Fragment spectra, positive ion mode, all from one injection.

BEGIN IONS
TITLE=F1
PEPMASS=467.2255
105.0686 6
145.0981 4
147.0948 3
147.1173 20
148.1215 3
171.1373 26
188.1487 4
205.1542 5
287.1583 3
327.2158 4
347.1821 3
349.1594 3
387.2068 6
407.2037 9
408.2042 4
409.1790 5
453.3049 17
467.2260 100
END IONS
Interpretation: Neutral losses: C2H4O2 to 407.2037. Ion formula probably C22H36NaO9+. This scan alone may not settle the call. Confidence 0.75. It comes off at 294 s.

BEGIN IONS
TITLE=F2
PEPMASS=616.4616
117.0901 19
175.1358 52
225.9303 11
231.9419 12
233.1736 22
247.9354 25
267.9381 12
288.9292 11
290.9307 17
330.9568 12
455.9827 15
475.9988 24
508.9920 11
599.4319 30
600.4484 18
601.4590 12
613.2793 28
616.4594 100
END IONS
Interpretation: Neutral losses: NH3 to 599.4319. Ion formula probably C30H66NO11+. This scan alone may not settle the call. It comes off at 299 s.

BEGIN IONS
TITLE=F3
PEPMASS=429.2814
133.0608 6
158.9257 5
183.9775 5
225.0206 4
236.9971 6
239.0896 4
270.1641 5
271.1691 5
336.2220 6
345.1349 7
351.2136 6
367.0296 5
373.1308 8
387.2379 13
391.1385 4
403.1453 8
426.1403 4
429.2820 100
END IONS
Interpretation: Ion formula probably C21H42NaO7+. This ion alone may not settle the call. It comes off at 298 s.

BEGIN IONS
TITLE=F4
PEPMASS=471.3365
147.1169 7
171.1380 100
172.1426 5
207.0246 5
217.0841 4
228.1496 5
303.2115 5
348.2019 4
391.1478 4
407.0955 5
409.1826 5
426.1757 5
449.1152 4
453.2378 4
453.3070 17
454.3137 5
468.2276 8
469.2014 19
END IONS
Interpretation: Low-mass fragments fit 171.1380 C10H19O2+, 147.1169 C11H15+. Formula: undetermined. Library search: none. It comes off at 296 s.

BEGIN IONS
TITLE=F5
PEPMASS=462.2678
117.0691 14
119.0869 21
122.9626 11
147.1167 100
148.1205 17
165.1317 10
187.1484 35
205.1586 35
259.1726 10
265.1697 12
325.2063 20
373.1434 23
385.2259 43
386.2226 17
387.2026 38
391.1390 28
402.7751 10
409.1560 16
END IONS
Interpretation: Ion formula probably C22H40NO9+. This scan alone may not settle the call. It comes off at 293 s.

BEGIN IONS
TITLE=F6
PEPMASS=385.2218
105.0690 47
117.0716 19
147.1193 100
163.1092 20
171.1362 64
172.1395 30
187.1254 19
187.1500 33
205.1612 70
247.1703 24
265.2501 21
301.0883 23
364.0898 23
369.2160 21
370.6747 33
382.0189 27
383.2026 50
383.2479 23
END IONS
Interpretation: Ion formula probably C20H33O7+. Much of the strong signal is not assigned to this ion. It comes off at 293 s.

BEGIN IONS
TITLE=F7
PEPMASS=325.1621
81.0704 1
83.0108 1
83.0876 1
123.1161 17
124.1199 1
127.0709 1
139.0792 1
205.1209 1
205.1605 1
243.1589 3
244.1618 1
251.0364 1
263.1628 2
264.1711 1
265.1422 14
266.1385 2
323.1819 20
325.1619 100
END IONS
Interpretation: C15H26NaO6+; most likely C15H26O6 as [M+Na]+. No structure assigned. Confidence 0.95. It comes off at 300 s.
Ranked candidates for C15H26O6 [M+Na]+: 0.08 2,2-bis(acetyloxymethyl)heptyl acetate, CCCCCC(COC(C)=O)(COC(C)=O)COC(C)=O; 0.08 (3,6-diacetyloxy-2,4-dimethylheptyl) acetate, CC(=O)OCC(C)C(OC(C)=O)C(C)CC(C)OC(C)=O; 0.84 something else

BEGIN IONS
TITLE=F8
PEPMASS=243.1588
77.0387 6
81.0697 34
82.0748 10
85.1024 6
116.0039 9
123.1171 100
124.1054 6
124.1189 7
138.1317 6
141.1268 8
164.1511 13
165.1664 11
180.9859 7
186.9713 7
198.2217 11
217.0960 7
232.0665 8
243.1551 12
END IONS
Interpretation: Ion formula probably C13H23O4+. Confidence 0.68. It comes off at 300 s.
Ranked candidates for C13H22O4 [M+H]+: 0.17 COC(=O)C1(C)CCC(C(=O)OC)(C(C)C)C1; 0.83 something else

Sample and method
Species: Homo sapiens
Acquired on: maXis
Study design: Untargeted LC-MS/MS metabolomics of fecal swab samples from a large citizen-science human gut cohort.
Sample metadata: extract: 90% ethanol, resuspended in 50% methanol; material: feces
Title: AmericanGut3K dataset
